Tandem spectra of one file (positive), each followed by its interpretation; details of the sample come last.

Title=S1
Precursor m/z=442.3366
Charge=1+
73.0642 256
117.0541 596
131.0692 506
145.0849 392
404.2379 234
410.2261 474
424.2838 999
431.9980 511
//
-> Best ion formula, uncertain: C21H48NO8+. A better scan would help confirm this. Eluted at 383 s.

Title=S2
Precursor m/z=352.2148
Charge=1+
126.0214 69 = C2H8NO3S+
278.1773 999 = C13H28NO3S+ loss of C3H6O2
320.1849 29
334.2386 21
//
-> C16H34NO5S+; most likely C16H33NO5S as [M+H]+. No structure assigned. Eluted at 419 s.

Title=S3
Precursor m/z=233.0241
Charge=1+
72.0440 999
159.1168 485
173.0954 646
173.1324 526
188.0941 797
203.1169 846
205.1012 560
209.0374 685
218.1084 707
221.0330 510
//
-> Best ion formula, uncertain: C9H11Cl2N2O+. A better scan would help confirm this. Eluted at 420 s.

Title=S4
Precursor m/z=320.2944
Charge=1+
91.0536 35 = C7H7+
119.0850 7 = C9H11+
228.1961 5
228.2312 67 = C14H30NO+ loss of C7H8
320.2928 999 = precursor
//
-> [M]+ of C21H38NO; a weak lead is benzyl-(12-hydroxydodecyl)-dimethylazanium, C[N+](C)(CCCCCCCCCCCCO)Cc1ccccc1 or something close to it. Likely class: Benzene and substituted derivatives. Eluted at 402 s.
Possible structures for C21H38NO [M]+ (probability): benzyl-(12-hydroxydodecyl)-dimethylazanium, C[N+](C)(CCCCCCCCCCCCO)Cc1ccccc1: 0.51; benzyl-(2-hydroxydodecyl)-dimethylazanium, CCCCCCCCCCC(O)C[N+](C)(C)Cc1ccccc1: 0.15; other: 0.34

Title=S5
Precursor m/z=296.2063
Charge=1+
89.0591 104 = C4H9O2+
117.0540 999 = C5H9O3+
145.1212 156 = C8H17O2+
147.1020 47 = C7H15O3+
161.0809 56 = C7H13O4+
163.0966 73 = C7H15O4+
223.1158 85 = C9H19O6+ loss of C4H11N
272.0589 42
//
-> [M+NH4]+ of C13H26O6; best candidate, uncertain: methyl 2-[2-[2-(2-butoxyethoxy)ethoxy]ethoxy]acetate, CCCCOCCOCCOCCOCC(=O)OC. Eluted at 385 s.
Possible structures for C13H26O6 [M+NH4]+ (probability): methyl 2-[2-[2-(2-butoxyethoxy)ethoxy]ethoxy]acetate, CCCCOCCOCCOCCOCC(=O)OC: 0.65; other: 0.35

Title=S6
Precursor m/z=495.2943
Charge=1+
95.0846 650 = C7H11+
135.0794 631 = C9H11O+
149.0946 999 = C10H13O+
163.1108 657 = C11H15O+
233.1523 671 = C15H21O2+
327.2476 805
451.1902 727
463.1465 683
477.2556 763
479.9933 764
//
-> Best ion formula, uncertain: C27H43O8+. Eluted at 398 s.

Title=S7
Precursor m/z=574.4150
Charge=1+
89.0594 67 = C4H9O2+
117.0536 88 = C5H9O3+
122.0962 117
131.0696 999 = C6H11O3+
133.0859 150 = C6H13O3+
133.1007 70 = C10H13+
175.0963 155 = C8H15O4+
182.1170 158 = C10H16NO2+
240.1586 103 = C13H22NO3+
354.1831 282
//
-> Best ion formula, uncertain: C27H60NO11+. Eluted at 391 s.
Possible structures for C27H56O11 [M+NH4]+ (probability): CCCCCCCOCCOCCOCCOCCOCCOCCOCCOCCOCCOCCO: 0.16; other: 0.84

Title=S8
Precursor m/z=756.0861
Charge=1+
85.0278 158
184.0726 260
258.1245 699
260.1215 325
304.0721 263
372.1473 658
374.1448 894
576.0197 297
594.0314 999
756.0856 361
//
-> Losses from the precursor: C6H10O5 to 594.0314, C6H12O6 to 576.0197. Small ions: 85.0278 C4H5O2+. Formula: undetermined. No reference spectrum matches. Eluted at 382 s.

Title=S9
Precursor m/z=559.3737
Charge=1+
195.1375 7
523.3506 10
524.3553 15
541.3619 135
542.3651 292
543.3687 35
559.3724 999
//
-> Best ion formula, uncertain: C32H51N2O6+. A better scan would help confirm this. Eluted at 421 s.

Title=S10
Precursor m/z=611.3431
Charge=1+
108.0802 34
150.0908 181 = C9H12NO+
168.1013 999 = C9H14NO2+
233.1650 26
275.1746 446 = C16H23N2O2+
293.1851 738 = C16H25N2O3+
//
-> Ion formula C33H47N4O7+; adduct and structure open. Likely class: Tetrapyrroles and derivatives. A better scan would help confirm this. Eluted at 405 s.

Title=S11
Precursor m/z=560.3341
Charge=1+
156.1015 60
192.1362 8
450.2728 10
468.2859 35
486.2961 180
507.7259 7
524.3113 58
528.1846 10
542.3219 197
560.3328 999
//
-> Losses from the precursor: H2O to 542.3219, 2 H2O to 524.3113. Small ions: 156.1015 C8H14NO2+. Formula: undetermined. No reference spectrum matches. Eluted at 413 s.

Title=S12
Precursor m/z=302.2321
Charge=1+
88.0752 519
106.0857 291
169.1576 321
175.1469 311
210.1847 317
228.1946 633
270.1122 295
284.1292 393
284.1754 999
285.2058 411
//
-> Best ion formula, uncertain: C16H32NO4+. Eluted at 406 s.

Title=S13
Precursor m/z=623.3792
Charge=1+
373.2108 328 = C21H29N2O4+
374.2141 70
498.2945 999 = C28H40N3O5+
499.2976 300
623.3814 234 = precursor
//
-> Best ion formula, uncertain: C35H51N4O6+. Eluted at 415 s.

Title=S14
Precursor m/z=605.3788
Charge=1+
55.9744 37
103.0379 67 = C4H7O3+
112.1113 67 = C7H14N+
119.0847 51 = C9H11+
125.9501 48
156.1012 999 = C8H14NO2+
179.1053 49 = C11H15O2+
215.1043 43
587.3595 45
595.7560 45
//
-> Best ion formula, uncertain: C33H53N2O8+. Eluted at 404 s.
Possible structures for C33H52N2O8 [M+H]+ (probability): CC(C)(C)OC(=O)N1CCCCC1CCOC(=O)C1C2C=CC(C2)C1C(=O)OCCC1CCCCN1C(=O)OC(C)(C)C: 0.09; CC(OC(=O)C1C2C=CC(C2)C1C(=O)OC(C)C1CCCCN1C(=O)OC(C)(C)C)C1CCCCN1C(=O)OC(C)(C)C: 0.04; other: 0.87

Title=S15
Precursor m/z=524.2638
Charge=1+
394.2355 49 = C25H32NO3+
420.2523 120 = C27H34NO3+
421.2517 11
436.2472 153 = C27H34NO4+ loss of C3H4O3
437.2499 23
464.2418 48 = C28H34NO5+ loss of C2H4O2
465.2407 7
505.3347 13
506.3354 7
524.2632 999 = precursor
//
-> Best ion formula, uncertain: C30H38NO7+. Eluted at 423 s.

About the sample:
Source given for the study: environmental samples
MS platform: LTQ Orbitrap Elite
This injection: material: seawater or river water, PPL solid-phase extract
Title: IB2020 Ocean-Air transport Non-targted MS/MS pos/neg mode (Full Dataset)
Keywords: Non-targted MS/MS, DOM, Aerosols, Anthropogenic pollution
